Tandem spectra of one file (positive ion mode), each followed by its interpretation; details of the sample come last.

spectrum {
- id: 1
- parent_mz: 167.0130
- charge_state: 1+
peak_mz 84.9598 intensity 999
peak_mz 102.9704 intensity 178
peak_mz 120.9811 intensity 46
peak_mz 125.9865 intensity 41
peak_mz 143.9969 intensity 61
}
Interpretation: Likely inorganic or metal-containing ion. RT 38 s. CE 30.

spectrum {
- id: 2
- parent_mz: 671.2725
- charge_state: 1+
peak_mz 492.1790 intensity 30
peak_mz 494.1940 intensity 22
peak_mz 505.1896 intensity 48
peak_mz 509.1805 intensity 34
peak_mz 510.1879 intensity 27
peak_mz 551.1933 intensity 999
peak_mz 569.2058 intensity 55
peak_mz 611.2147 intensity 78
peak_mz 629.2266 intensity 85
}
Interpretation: Tentative formulas, best first: C36H39N4O9+ (100% of fragment height). RT 98 s. CE 30.

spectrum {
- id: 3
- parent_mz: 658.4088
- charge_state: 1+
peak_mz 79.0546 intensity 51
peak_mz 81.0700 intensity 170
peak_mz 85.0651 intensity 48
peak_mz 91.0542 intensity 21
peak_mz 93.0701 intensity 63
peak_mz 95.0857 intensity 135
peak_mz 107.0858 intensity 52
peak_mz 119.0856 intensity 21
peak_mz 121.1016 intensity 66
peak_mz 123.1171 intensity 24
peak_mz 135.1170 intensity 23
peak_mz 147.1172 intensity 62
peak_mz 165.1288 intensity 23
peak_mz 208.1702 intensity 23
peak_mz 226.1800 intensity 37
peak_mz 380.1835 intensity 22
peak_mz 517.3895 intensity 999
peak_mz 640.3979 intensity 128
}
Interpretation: Ion formula probably C34H61NO9P+. RT 117 s. CE 30.
Annotated peaks: m/z 640.3979 C34H59NO8P+ | m/z 517.3895 C32H53O5+ | m/z 147.1172 C11H15+ | m/z 121.1016 C9H13+ | m/z 107.0858 C8H11+ | m/z 95.0857 C7H11+ | m/z 93.0701 C7H9+ | m/z 85.0651 C5H9O+ | m/z 81.0700 C6H9+ | m/z 79.0546 C6H7+

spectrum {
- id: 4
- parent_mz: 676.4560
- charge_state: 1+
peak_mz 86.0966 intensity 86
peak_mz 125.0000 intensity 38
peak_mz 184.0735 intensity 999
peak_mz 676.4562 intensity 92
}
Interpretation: Ion formula probably C35H67NO9P+. RT 140 s. CE 30.
Annotated peaks: m/z 676.4562 precursor | m/z 184.0735 C5H15NO4P+ | m/z 86.0966 C5H12N+

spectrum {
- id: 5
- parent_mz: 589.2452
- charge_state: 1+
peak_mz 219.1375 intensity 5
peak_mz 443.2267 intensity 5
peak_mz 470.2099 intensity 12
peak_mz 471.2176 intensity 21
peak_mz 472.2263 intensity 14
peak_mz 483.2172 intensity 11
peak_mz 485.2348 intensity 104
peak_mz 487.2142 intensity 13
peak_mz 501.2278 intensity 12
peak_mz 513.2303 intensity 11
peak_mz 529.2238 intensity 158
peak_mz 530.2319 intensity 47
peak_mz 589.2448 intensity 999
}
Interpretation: Ion formula probably C35H33N4O5+. RT 147 s. CE 30.
Annotated peaks: m/z 589.2448 precursor | m/z 529.2238 C33H29N4O3+ | m/z 501.2278 C32H29N4O2+ | m/z 487.2142 C31H27N4O2+ | m/z 485.2348 C32H29N4O+
Possible structures for C35H32N4O5 [M+H]+ (probability): C=CC1=C(C)c2cc3[nH]c(c(C=CC(=O)O)c3C)c3c4nc(cc5[nH]c(cc1n2)c(C)c5CC)C(C)=C4C(=O)C3C(=O)OC (0.27) | none of these (0.73)

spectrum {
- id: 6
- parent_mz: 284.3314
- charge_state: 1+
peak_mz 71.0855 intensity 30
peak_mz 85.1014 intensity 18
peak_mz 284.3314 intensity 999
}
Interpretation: Composition C19H42N+; not identified further. Class: Organonitrogen compounds. RT 148 s. CE 30.
Annotated peaks: m/z 284.3314 precursor | m/z 85.1014 C6H13+ | m/z 71.0855 C5H11+

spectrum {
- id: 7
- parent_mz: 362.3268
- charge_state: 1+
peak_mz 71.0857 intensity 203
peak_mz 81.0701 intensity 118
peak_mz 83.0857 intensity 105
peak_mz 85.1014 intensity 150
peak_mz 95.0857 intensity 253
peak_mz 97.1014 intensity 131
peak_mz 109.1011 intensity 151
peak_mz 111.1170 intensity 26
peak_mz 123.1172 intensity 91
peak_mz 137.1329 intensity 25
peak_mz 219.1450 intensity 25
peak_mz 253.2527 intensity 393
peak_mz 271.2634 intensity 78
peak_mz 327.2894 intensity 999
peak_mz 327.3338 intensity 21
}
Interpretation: Probably MG 17:0, C20H40O4, as [M+NH4]+. RT 180 s. CE 30.
Annotated peaks: m/z 327.2894 C20H39O3+ | m/z 271.2634 C17H35O2+ | m/z 253.2527 C17H33O+ | m/z 123.1172 C9H15+ | m/z 109.1011 C8H13+ | m/z 97.1014 C7H13+ | m/z 95.0857 C7H11+ | m/z 85.1014 C6H13+ | m/z 83.0857 C6H11+ | m/z 81.0701 C6H9+ | m/z 71.0857 C5H11+

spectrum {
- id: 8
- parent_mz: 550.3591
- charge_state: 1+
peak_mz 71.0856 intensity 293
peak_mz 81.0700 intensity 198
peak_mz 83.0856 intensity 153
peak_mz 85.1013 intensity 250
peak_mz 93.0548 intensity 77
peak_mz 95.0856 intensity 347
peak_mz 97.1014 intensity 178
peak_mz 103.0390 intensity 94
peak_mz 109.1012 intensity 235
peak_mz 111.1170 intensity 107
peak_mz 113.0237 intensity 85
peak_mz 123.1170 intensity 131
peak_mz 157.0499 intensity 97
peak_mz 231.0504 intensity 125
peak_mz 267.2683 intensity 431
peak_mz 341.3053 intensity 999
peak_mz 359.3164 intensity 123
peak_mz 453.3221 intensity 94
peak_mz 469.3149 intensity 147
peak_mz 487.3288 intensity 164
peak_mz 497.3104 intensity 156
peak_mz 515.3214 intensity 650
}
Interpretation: Tentatively CCCCCCCCCCCCCCCCCC(=O)OCC(O)COC(=O)CC(O)(CC(=O)O)C(=O)O or a related isomer (C27H48O10, [M+NH4]+). RT 181 s. CE 30.
Annotated peaks: m/z 515.3214 C27H47O9+ | m/z 497.3104 C27H45O8+ | m/z 453.3221 C26H45O6+ | m/z 359.3164 C21H43O4+ | m/z 341.3053 C21H41O3+ | m/z 267.2683 C18H35O+ | m/z 231.0504 C9H11O7+ | m/z 157.0499 C7H9O4+ | m/z 123.1170 C9H15+ | m/z 113.0237 C5H5O3+ | m/z 111.1170 C8H15+ | m/z 109.1012 C8H13+ | m/z 103.0390 C4H7O3+ | m/z 97.1014 C7H13+ | m/z 95.0856 C7H11+ | m/z 93.0548 C3H9O3+ | m/z 85.1013 C6H13+ | m/z 83.0856 C6H11+ | m/z 81.0700 C6H9+ | m/z 71.0856 C5H11+
Possible structures for C27H48O10 [M+NH4]+ (probability): CCCCCCCCCCCCCCCCCC(=O)OCC(O)COC(=O)CC(O)(CC(=O)O)C(=O)O (0.28) | CCCCCCCCCCCCCCCCCC(=O)OCC(CO)OC(=O)CC(O)(CC(=O)O)C(=O)O (0.08) | CCCCCCCCCCCCCCCCCC(=O)OC(CO)COC(=O)CC(O)(CC(=O)O)C(=O)O (0.04) | none of these (0.60)

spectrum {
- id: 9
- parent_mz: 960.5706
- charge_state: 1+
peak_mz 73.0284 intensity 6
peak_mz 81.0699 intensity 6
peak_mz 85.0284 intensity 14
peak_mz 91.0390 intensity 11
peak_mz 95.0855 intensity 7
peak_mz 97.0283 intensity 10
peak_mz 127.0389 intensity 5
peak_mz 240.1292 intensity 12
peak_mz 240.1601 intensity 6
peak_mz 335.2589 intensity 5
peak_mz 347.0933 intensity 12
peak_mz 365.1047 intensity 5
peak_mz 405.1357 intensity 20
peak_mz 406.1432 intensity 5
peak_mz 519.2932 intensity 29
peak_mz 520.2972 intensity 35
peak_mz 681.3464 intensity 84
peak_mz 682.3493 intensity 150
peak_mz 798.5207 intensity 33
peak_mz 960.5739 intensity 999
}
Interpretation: Low-mass fragments fit 97.0283 C5H5O2+, 91.0390 C3H7O3+, 85.0284 C4H5O2+. RT 236 s. CE 30.

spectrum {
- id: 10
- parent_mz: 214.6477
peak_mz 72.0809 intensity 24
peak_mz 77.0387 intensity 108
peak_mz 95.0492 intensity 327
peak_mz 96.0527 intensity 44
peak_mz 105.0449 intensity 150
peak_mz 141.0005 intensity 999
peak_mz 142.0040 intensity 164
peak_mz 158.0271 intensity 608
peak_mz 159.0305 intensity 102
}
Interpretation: Not annotated. The spectrum may be mixed. RT 236 s. CE 30.

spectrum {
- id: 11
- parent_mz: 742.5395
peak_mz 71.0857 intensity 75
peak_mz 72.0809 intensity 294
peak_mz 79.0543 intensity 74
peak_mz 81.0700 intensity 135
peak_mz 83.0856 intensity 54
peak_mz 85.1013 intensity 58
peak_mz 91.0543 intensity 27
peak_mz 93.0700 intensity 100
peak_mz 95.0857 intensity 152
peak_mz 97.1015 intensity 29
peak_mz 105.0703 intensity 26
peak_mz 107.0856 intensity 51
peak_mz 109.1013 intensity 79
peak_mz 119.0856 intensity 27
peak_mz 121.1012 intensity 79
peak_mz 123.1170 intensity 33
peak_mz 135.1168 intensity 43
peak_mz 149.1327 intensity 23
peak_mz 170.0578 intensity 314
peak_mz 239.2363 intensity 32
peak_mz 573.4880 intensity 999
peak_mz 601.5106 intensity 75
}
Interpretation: Ion C41H77NO8P+, likely [M+H]+ of C41H76NO8P; structure open. Class: Glycerophospholipids. RT 282 s. CE 30.
Annotated peaks: m/z 573.4880 C37H65O4+ | m/z 170.0578 C4H13NO4P+ | m/z 135.1168 C10H15+ | m/z 121.1012 C9H13+ | m/z 109.1013 C8H13+ | m/z 107.0856 C8H11+ | m/z 95.0857 C7H11+ | m/z 93.0700 C7H9+ | m/z 85.1013 C6H13+ | m/z 83.0856 C6H11+ | m/z 81.0700 C6H9+ | m/z 79.0543 C6H7+ | m/z 72.0809 C4H10N+ | m/z 71.0857 C5H11+
Possible structures for C41H76NO8P [M+H]+ (probability): CCC=CCC=CCC=CCCCCCCCC(=O)OCC(COP(=O)(O)OCCN(C)C)OC(=O)CCCCCCCCCCCCCCC (0.29) | CCC=CCC=CCC=CCCCCCCCC(=O)OC(COC(=O)CCCCCCCCCCCCCCC)COP(=O)(O)OCCN(C)C (0.10) | CCCCC=CCCCCCCCC(=O)OCC(COP(=O)(O)OCCN(C)C)OC(=O)CCCCCCCCCC=CCC=CCCCCC (0.06) | CCCCC=CCCCCCCCC(=O)OC(COC(=O)CCCCCCCCCC=CCC=CCCCCC)COP(=O)(O)OCCN(C)C (0.04) | none of these (0.51)

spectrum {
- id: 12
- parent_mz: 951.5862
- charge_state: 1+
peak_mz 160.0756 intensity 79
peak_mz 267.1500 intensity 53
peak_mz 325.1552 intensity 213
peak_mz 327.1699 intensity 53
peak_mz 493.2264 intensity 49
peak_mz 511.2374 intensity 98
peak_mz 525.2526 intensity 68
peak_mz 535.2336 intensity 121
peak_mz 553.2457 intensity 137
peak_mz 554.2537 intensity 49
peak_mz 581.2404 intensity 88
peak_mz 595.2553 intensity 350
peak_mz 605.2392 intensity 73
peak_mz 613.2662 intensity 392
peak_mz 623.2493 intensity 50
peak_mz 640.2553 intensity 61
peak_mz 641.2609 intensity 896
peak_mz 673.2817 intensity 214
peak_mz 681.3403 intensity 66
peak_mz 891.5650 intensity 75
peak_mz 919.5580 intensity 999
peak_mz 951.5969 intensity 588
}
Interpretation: Losses from the precursor: CH4O to 919.5580. Low-mass fragments fit 160.0756 C10H10NO+. RT 295 s. CE 30.

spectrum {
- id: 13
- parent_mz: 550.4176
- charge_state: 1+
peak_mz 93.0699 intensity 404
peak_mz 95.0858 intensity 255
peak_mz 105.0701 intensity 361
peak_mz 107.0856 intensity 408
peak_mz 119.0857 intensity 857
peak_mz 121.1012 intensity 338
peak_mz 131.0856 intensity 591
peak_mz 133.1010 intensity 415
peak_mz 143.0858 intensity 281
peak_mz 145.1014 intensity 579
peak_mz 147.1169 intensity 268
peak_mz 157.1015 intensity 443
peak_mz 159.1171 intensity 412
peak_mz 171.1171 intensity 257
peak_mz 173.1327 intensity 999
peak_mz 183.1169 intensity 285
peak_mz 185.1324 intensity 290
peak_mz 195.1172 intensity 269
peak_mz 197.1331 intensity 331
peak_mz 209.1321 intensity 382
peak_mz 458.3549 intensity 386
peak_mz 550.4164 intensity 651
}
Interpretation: Low-mass fragments fit 173.1327 C13H17+, 171.1171 C13H15+, 159.1171 C12H15+, 157.1015 C12H13+, 147.1169 C11H15+, 145.1014 C11H13+, 143.0858 C11H11+, 133.1010 C10H13+, 131.0856 C10H11+, 121.1012 C9H13+, 119.0857 C9H11+, 107.0856 C8H11+, 105.0701 C8H9+, 95.0858 C7H11+, 93.0699 C7H9+. RT 296 s. CE 30.

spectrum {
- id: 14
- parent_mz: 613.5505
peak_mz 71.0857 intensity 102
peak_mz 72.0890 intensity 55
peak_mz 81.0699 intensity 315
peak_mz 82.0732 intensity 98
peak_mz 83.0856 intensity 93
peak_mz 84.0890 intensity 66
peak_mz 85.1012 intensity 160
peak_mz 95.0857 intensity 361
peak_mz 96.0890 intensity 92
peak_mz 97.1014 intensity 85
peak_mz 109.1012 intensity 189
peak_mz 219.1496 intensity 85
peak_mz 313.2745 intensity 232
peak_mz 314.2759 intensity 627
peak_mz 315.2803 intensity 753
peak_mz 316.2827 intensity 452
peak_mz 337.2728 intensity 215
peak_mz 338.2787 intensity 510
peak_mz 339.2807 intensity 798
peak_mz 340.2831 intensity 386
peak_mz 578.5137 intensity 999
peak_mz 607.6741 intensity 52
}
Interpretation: Losses from the precursor: H2O + NH3 to 578.5137. Low-mass fragments fit 109.1012 C8H13+, 97.1014 C7H13+, 95.0857 C7H11+, 85.1012 C6H13+, 83.0856 C6H11+, 81.0699 C6H9+, 71.0857 C5H11+. RT 381 s. CE 30.

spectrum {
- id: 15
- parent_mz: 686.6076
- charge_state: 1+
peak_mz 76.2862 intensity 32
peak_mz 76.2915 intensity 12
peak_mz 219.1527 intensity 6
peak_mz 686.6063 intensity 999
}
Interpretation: Composition C42H81NNaO4+; not identified further. This ion alone may not settle the call. RT 414 s. CE 30.

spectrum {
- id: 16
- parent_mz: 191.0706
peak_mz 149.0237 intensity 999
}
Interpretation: Ion formula probably C11H11O3+. RT 517 s. CE 30.
Annotated peaks: m/z 149.0237 C8H5O3+

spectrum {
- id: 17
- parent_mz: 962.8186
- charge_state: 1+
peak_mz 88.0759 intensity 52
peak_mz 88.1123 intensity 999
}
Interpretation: Ion formula probably C62H108NO6+. RT 535 s. CE 30.

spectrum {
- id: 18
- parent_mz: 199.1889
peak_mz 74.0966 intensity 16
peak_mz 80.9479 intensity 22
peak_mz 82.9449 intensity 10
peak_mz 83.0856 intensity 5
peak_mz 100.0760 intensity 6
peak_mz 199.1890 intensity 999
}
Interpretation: Low-mass fragments fit 74.0966 C4H12N+. RT 563 s. CE 30.

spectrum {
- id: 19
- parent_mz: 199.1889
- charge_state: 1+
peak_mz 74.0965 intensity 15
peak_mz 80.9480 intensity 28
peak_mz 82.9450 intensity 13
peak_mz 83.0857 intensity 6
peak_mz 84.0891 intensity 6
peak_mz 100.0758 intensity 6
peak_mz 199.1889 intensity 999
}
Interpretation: Low-mass fragments fit 74.0965 C4H12N+. RT 670 s. CE 30.

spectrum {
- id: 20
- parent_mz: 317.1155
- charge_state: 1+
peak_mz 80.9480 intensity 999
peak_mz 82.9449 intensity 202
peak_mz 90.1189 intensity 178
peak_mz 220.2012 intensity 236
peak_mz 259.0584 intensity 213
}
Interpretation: Composition C16H22KO4+; not identified further. This ion alone may not settle the call. Some main peaks are unassigned, so the spectrum may be mixed. RT 688 s. CE 30.

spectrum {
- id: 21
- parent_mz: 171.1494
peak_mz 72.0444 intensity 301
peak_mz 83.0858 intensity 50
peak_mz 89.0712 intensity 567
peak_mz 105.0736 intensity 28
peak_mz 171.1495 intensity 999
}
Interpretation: Ion C9H19N2O+, likely [M+H]+ of C9H18N2O; structure open. RT 778 s. CE 30.
Annotated peaks: m/z 171.1495 precursor | m/z 89.0712 C3H9N2O+ | m/z 83.0858 C6H11+ | m/z 72.0444 C3H6NO+
Possible structures for C9H18N2O [M+H]+ (probability): 3-Cyclohexyl-1,1-dimethylurea, CN(C)C(=O)NC1CCCCC1 (0.28) | none of these (0.72)

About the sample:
Organism or sample type: Arabidopsis thaliana
Acquired on: Thermo Q Exactive HF hybrid Orbitrap
Method: lipidomics, CSH C18, positive mode
Material: plant tissue
Title: Arabidopsis Nit1 knockout metabolomics
